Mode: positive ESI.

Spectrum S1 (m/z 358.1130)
strong (>30%): 170.0811 [C8H12NO3+] 172.0968 [C8H14NO3+] 189.0916 [C12H13O2+] 206.0813 [C11H12NO3+] 250.1078 [C13H16NO4+] 259.0970 277.0706 [C14H13O6+] 277.1079 294.0978 [C14H16NO6+] 295.0806 [C14H15O7+] 295.1190 305.0646 305.1020 312.1078 [C14H18NO7+] 322.0927 [C15H16NO7+] 323.0768 [C15H15O8+] 323.1140 340.1007 340.1398 341.0885 341.1267
medium (5-30%): 111.0443 [C6H7O2+] 124.0761 [C7H10NO+] 137.0605 [C8H9O2+] 163.0763 [C10H11O2+] 205.0869 [C12H13O3+] 215.1060 [C14H15O2+] 231.1010 [C14H15O3+] 232.0982 233.0807 [C13H13O4+] 241.0862 248.0937 252.0867 [C12H14NO5+] 276.0863 [C14H14NO5+] 280.0817 [C13H14NO6+] 287.0923
Identity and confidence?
Ion formula probably C15H20NO9+. (p = 0.76). RT = 131 s

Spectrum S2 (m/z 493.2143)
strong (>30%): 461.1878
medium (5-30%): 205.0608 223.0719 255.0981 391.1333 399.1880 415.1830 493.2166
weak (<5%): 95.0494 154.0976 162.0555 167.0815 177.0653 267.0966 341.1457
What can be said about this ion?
Formula candidates: C19H33N4O11+ (77% of fragment height). Neutral losses: CH4O to 461.1878. RT = 137 s

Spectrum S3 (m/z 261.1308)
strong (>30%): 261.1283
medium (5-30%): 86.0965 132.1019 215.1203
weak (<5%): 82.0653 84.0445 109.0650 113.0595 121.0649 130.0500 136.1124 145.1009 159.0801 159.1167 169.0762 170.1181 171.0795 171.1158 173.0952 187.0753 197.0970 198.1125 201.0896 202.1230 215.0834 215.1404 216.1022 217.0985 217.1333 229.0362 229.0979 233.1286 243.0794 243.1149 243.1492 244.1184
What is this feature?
Fragments with one fitting formula: 159.1167 C12H15+, 159.0801 C11H11O+, 145.1009 C11H13+, 132.1019 C6H14NO2+, 86.0965 C5H12N+, 84.0445 C4H6NO+, 82.0653 C5H8N+. Often a marker: 86.0965 (leucine or isoleucine immonium), 84.0445 (glutamate or glutamine fragment); isomers are possible. RT = 151 s

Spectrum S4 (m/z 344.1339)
strong (>30%): 263.0915 [C14H15O5+] 264.1244 280.1202 281.1013 [C14H17O6+] 291.0874 [C15H15O6+] 291.1234 308.1134 [C15H18NO6+] 309.0980 [C15H17O7+] 309.1342 326.1253 327.1096
medium (5-30%): 124.0758 [C7H10NO+] 135.0808 [C9H11O+] 168.0663 [C8H10NO3+] 175.0760 [C11H11O2+] 177.0917 [C11H13O2+] 189.0910 [C12H13O2+] 191.0927 191.1077 [C12H15O2+] 193.0864 [C11H13O3+] 201.0918 [C13H13O2+] 203.1075 [C13H15O2+] 217.0856 [C13H13O3+] 218.1162 219.1020 [C13H15O3+] 221.0816 [C12H13O4+] 235.0982 245.0817 [C14H13O4+] 245.1174 246.1133 [C14H16NO3+] 262.1105 263.1283 280.0835 290.1049 326.0888 327.1448
Which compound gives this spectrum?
Likely formula C15H21NO8 ([M+H]+, ion C15H22NO8+). (p = 0.83). RT = 180 s

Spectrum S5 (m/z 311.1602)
strong (>30%): 311.1611 [C15H23N2O5+ (precursor)]
medium (5-30%): 124.0757 [C7H10NO+] 159.0804 [C11H11O+] 164.0706 [C9H10NO2+] 173.0962 [C12H13O+] 175.1117 [C12H15O+] 177.0907 [C11H13O2+] 201.0904 [C13H13O2+] 203.1067 [C13H15O2+] 205.0856 [C12H13O3+] 219.0996 247.0942 248.0920 [C13H14NO4+] 248.1285 [C14H18NO3+] 265.1109 266.1389 [C14H20NO4+] 275.0930 275.1363 293.1106 293.1488 [C15H21N2O4+] 294.0978 294.1350
weak (<5%): 119.0857 [C9H11+] 133.1013 [C10H13+] 135.0802 [C9H11O+] 136.0757 [C8H10NO+] 157.1012 [C12H13+] 161.0962 [C11H13O+] 163.0755 [C10H11O2+] 187.0756 [C12H11O2+] 191.0699 [C11H11O3+] 206.1176 [C12H16NO2+] 229.0860 [C14H13O3+] 247.1433 [C14H19N2O2+] 265.1548 [C14H21N2O3+] 276.1238 [C15H18NO4+]
Which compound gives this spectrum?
Ion formula probably C15H23N2O5+. (p = 0.89). RT = 196 s

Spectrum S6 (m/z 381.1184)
strong (>30%): 157.1011 [C12H13+] 171.1169 [C13H15+] 173.0961 [C12H13O+] 185.0959 [C13H13O+] 187.1113 [C13H15O+] 199.1120 [C14H15O+] 201.0908 [C13H13O2+] 211.1120 [C15H15O+] 215.1067 [C14H15O2+] 225.1278 [C16H17O+] 227.1066 [C15H15O2+] 229.1220 [C15H17O2+] 243.1013 [C15H15O3+] 253.1226 257.1171 [C16H17O3+] 271.0968 [C16H15O4+] 271.1333 273.1132 [C16H17O4+] 289.1078 [C16H17O5+] 299.0921 [C17H15O5+] 299.1284 317.1028 [C17H17O6+] 317.1399 327.1236 331.1290 335.1134 [C17H19O7+] 335.1525 345.0980 [C18H17O7+] 345.1372 349.1385 363.1105 363.1506 364.1390 381.1203 [C18H21O9+ (precursor)]
medium (5-30%): 203.1067 [C13H15O2+] 217.0855 [C13H13O3+]
What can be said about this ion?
Ion formula probably C18H21O9+. (p = 0.58). RT = 222 s

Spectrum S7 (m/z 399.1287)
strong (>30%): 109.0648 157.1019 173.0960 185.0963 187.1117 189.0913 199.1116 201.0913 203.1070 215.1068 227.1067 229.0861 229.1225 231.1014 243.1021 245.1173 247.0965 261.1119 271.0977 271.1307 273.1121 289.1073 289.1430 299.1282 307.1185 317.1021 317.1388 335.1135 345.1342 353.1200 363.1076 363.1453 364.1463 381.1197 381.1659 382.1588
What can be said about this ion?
Probably not a sample metabolite as such: calcium adduct ion, CaC15H28O8Na+. (p = 0.84). RT = 233 s

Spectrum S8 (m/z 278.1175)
strong (>30%): 200.0706 [C12H10NO2+] 278.1175 [C18H16NO2+ (precursor)]
medium (5-30%): 260.1312 260.1657
weak (<5%): 91.0541 [C7H7+] 93.0700 [C7H9+] 95.0857 109.0651 [C7H9O+] 121.1009 124.0760 [C7H10NO+] 125.0593 127.0543 [C10H7+] 133.1011 135.0806 136.0758 145.0654 145.1013 160.1211 161.0959 173.1328 181.1225 186.1364 189.1029 189.1277 190.1215 206.1173 218.1226 219.1380 232.0982 232.1375 233.0923 237.1131 242.1234 246.0765 260.1001 260.2017
Which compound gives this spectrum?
Ion formula probably C18H16NO2+. (p = 0.55). RT = 352 s

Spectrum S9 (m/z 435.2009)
strong (>30%): 83.0493 [C5H7O+] 107.0856 [C8H11+] 109.0647 [C7H9O+] 119.0856 [C9H11+] 123.0808 [C8H11O+] 133.1009 [C10H13+] 135.0804 [C9H11O+] 145.1009 [C11H13+] 157.1013 [C12H13+] 159.1170 [C12H15+] 171.1169 [C13H15+] 187.1115 [C13H15O+] 189.0911 [C12H13O2+] 225.1276 [C16H17O+] 227.1073 [C15H15O2+] 229.1218 [C15H17O2+] 241.1232 [C16H17O2+] 267.1381 [C18H19O2+] 283.1331 [C18H19O3+] 297.1495 [C19H21O3+] 307.1693 [C21H23O2+] 311.1642 [C20H23O3+] 325.1457 325.1746 343.1532 [C20H23O5+] 353.1378 [C21H21O5+] 353.1756 [C22H25O4+] 357.1721 371.1436 371.1895 381.1727 389.1552 399.1422 399.1847 417.1533 417.1993
What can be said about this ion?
Ion formula probably C23H31O8+. (p = 0.79). RT = 353 s

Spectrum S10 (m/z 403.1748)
strong (>30%): 403.1739 [C22H27O7+ (precursor)]
medium (5-30%): 93.0701 [C7H9+] 107.0855 [C8H11+] 109.0649 [C7H9O+] 119.0855 [C9H11+] 121.0647 [C8H9O+] 123.0807 [C8H11O+] 133.1013 [C10H13+] 145.1015 [C11H13+] 149.0961 [C10H13O+] 157.1014 [C12H13+] 159.0804 [C11H11O+] 159.1171 [C12H15+] 171.1171 [C13H15+] 173.0964 [C12H13O+] 183.1175 [C14H15+] 187.1120 [C13H15O+] 199.1124 [C14H15O+] 209.1325 [C16H17+] 237.1277 [C17H17O+] 251.1444 269.1545 [C18H21O2+] 279.1379 [C19H19O2+] 293.1539 [C20H21O2+] 297.1495 [C19H21O3+] 297.1850 [C20H25O2+] 311.1645 [C20H23O3+] 321.1490 [C21H21O3+] 321.1863 339.1588 [C21H23O4+] 339.1916 357.1695 [C21H25O5+] 357.2074 367.1911 385.1593 385.2062
Which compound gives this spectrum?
Ion formula C22H27O7+; adduct and structure open. This scan alone may not settle the call. (p = 0.94). RT = 413 s

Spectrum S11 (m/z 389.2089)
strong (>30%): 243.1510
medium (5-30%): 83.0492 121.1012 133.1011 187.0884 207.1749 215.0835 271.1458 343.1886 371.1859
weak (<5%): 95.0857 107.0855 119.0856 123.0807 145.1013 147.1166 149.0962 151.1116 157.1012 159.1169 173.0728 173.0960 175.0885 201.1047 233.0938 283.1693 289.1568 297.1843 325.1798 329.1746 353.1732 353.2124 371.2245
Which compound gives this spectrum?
Formula candidates: C19H34O6P+ (78% of fragment height). Neutral losses: C6H10O4 to 243.1510. Fragments with one fitting formula: 133.1011 C10H13+, 121.1012 C9H13+, 83.0492 C5H7O+. RT = 478 s

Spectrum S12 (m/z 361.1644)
strong (>30%): 297.1485 [C19H21O3+] 343.1531 [C20H23O5+] 343.1906 361.1627 [C20H25O6+ (precursor)]
medium (5-30%): 81.0701 [C6H9+] 93.0700 [C7H9+] 95.0855 [C7H11+] 107.0855 [C8H11+] 109.0649 [C7H9O+] 119.0858 [C9H11+] 131.0856 [C10H11+] 135.0809 [C9H11O+] 143.0859 [C11H11+] 145.1008 [C11H13+] 149.0961 [C10H13O+] 157.1016 [C12H13+] 159.0807 [C11H11O+] 159.1171 [C12H15+] 161.0946 165.1275 [C11H17O+] 171.1167 [C13H15+] 173.0961 [C12H13O+] 183.1169 [C14H15+] 199.1124 [C14H15O+] 209.1328 [C16H17+] 213.1279 [C15H17O+] 223.1480 [C17H19+] 241.1594 [C17H21O+] 269.1542 [C18H21O2+] 287.1653 297.1848 301.1804 315.1591 [C19H23O4+] 315.1956 325.1429 [C20H21O4+] 325.1797
What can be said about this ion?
Likely formula C20H24O6 ([M+H]+, ion C20H25O6+). (p = 0.83). RT = 503 s

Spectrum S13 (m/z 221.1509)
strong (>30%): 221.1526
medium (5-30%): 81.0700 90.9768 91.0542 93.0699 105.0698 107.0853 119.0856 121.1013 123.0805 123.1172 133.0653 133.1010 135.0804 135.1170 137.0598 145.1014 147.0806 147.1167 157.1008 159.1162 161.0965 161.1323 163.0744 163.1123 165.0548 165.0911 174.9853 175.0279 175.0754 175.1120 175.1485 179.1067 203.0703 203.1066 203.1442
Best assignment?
Likely formula C12H22O2 ([M+Na]+, ion C12H22NaO2+). RT = 524 s

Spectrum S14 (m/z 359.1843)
strong (>30%): 359.1838 [C21H27O5+ (precursor)]
medium (5-30%): 93.0702 [C7H9+] 95.0856 [C7H11+] 105.0701 [C8H9+] 107.0855 [C8H11+] 119.0853 [C9H11+] 121.1015 [C9H13+] 133.1013 [C10H13+] 135.0806 [C9H11O+] 143.0856 [C11H11+] 171.1168 [C13H15+] 173.1327 [C13H17+] 185.1329 [C14H17+] 197.1325 [C15H17+] 211.1485 [C16H19+] 217.1225 [C14H17O2+] 267.1369 267.1739 [C19H23O+] 281.1531 [C19H21O2+] 295.1695 [C20H23O2+] 295.2054 299.1639 [C19H23O3+] 313.1437 [C19H21O4+] 313.1796 [C20H25O3+] 313.2162 341.1772 341.2108
weak (<5%): 147.1175 [C11H15+] 157.1011 [C12H13+] 159.1172 [C12H15+] 161.0962 [C11H13O+] 199.1101 239.1434 [C17H19O+] 253.1591 [C18H21O+] 295.1341 323.1646 [C21H23O3+]
Annotation?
Ion formula C21H27O5+; adduct and structure open. This scan alone may not settle the call. (p = 0.96). RT = 527 s

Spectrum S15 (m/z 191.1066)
strong (>30%): 145.1012 [C11H13+] 173.0961 [C12H13O+] 191.1064 [C12H15O2+ (precursor)]
medium (5-30%): 105.9629 117.0699 [C9H9+]
weak (<5%): 91.0543 105.0699 [C8H9+] 107.0852 121.1010 131.0851 135.0801 140.0299 149.0961 163.0753 163.1117 167.9769 168.0250
Annotation?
Likely formula C12H14O2 ([M+H]+, ion C12H15O2+). (p = 0.85). RT = 532 s

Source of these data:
Source given for the study: environmental samples
Instrument: Q Exactive
Method: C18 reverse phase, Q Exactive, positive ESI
Latitude and longitude as deposited: 18.50 N, 108.50 W
Setting: AMZ
Extract: solid phase extraction (PPL), methanol
Material: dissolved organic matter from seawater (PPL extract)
Study: Lab ETNP 2017 and 2018
Keywords: DOM, marine metabolomes
